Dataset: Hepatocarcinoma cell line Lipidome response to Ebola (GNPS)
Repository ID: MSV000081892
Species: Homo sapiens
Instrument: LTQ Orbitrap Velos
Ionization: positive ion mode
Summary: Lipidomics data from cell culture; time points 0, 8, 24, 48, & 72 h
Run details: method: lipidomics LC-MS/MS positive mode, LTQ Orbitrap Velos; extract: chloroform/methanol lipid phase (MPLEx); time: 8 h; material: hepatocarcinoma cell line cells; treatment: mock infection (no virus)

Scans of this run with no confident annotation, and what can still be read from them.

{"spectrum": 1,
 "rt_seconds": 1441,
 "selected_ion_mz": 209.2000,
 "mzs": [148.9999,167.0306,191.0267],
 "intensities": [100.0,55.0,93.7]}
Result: Tentative composition C13H25N2+. This scan alone may not settle the call. Much of the strong signal is not assigned to this ion.

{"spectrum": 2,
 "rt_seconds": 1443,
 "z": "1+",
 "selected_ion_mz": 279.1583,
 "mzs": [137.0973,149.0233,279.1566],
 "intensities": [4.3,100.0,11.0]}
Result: Ion C16H23O4+, likely [M+H]+ of C16H22O4; structure open. Likely class: Benzene and substituted derivatives. This scan alone may not settle the call.
Candidates for C16H22O4 [M+H]+, with the chance of each: Dibutyl phthalate, CCCCOC(=O)c1ccccc1C(=O)OCCCC 0.25 | Diisobutyl phthalate, CC(C)COC(=O)c1ccccc1C(=O)OCC(C)C 0.08 | Octyl hydrogen phthalate, CCCCCCCCOC(=O)c1ccccc1C(=O)O 0.06 | not listed 0.61
Peak formulas, by exact mass: m/z 279.1566 C16H23O4+ (precursor) | m/z 149.0233 C8H5O3+

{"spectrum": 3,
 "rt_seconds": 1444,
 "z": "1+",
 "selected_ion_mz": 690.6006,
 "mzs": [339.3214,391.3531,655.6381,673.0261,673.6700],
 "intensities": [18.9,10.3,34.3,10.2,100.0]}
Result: Likely inorganic or metal-containing ion.

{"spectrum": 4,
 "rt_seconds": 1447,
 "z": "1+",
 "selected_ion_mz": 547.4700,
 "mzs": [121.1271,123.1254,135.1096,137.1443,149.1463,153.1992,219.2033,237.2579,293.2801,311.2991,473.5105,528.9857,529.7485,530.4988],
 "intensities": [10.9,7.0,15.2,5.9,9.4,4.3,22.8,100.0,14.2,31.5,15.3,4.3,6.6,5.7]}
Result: Tentative composition C35H63O4+.

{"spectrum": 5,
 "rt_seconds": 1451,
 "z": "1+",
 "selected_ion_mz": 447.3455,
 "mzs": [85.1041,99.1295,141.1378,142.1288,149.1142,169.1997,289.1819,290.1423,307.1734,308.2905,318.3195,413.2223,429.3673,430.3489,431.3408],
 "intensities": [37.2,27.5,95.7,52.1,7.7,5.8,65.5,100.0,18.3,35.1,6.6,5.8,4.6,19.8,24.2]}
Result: Tentative composition C28H47O4+. Much of the strong signal is not assigned to this ion.

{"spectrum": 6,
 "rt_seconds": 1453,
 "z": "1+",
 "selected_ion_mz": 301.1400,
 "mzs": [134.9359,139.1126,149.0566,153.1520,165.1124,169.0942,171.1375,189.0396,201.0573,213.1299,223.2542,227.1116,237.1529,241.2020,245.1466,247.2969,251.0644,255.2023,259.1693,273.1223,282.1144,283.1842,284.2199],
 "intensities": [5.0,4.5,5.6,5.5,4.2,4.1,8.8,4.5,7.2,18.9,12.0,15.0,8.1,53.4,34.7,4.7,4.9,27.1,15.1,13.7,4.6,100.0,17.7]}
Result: Tentative composition C16H22NaO4+.

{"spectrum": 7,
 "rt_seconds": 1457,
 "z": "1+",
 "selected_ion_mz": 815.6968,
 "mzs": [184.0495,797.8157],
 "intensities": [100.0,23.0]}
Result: Tentatively the lipid SM 42:1;O2 (C47H95N2O6P, [M+H]+).

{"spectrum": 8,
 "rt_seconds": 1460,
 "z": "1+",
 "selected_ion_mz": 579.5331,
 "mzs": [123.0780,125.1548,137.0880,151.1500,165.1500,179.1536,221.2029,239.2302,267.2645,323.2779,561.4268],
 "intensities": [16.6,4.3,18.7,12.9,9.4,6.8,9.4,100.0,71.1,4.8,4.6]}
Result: Ion formula C37H71O4+; adduct and structure open. This scan alone may not settle the call.
